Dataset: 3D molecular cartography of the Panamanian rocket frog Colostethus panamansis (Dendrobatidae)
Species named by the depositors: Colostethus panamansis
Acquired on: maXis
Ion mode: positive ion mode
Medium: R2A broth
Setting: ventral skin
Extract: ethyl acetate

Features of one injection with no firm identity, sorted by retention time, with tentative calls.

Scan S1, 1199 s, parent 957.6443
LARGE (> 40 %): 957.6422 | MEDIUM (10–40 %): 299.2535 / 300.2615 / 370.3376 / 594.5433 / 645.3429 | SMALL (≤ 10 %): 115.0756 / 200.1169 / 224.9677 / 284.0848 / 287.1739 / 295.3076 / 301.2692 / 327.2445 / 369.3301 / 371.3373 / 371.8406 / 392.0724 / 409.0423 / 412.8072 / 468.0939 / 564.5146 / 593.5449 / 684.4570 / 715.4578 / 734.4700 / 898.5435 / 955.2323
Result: Tentative composition C52H94O13P+. A better scan would help confirm this.
Peak formulas, by exact mass: 957.6422 precursor; 287.1739 C15H28O3P+; 115.0756 C6H11O2+

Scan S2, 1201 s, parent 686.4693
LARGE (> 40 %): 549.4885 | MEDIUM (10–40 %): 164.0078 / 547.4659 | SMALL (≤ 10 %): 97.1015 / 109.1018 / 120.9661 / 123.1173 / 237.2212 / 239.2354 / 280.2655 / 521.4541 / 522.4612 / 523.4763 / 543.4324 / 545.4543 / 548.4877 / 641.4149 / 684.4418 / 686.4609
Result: A weak lead: PE 30:0, C35H70NO8P, [M+Na]+.
Peak formulas, by exact mass: 641.4149 C33H63NaO8P+ (C2H7N lost); 549.4885 C33H66NaO4+ (C2H4NO4P lost); 545.4543 C33H62NaO4+ (C2H8NO4P lost); 523.4763 C33H63O4+ (C2H7NNaO4P lost); 280.2655 C18H34NO+; 239.2354 C16H31O+; 164.0078 C2H8NNaO4P+; 123.1173 C9H15+; 109.1018 C8H13+; 97.1015 C7H13+

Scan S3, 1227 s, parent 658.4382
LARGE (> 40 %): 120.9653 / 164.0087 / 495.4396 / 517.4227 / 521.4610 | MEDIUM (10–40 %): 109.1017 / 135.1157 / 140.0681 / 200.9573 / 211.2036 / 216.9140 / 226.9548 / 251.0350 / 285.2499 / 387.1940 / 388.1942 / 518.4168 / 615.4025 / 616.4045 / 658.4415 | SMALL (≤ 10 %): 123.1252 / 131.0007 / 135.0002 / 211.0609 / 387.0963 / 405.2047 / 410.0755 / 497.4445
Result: Tentative composition C33H66NNaO8P+.
Peak formulas, by exact mass: 658.4415 precursor; 615.4025 C31H61NaO8P+ (C2H5N lost); 517.4227 C31H58NaO4+ (C2H8NO4P lost); 387.1940 C17H33NaO6P+; 211.2036 C14H27O+; 211.0609 C10H11O5+; 164.0087 C2H8NNaO4P+; 140.0681 C5H11NNaO2+; 109.1017 C8H13+

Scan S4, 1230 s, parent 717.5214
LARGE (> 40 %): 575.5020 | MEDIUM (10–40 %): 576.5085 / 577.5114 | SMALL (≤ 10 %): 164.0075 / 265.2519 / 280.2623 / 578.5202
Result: Tentative composition C39H75NO8P+. The selected precursor is its M+1 isotope peak.
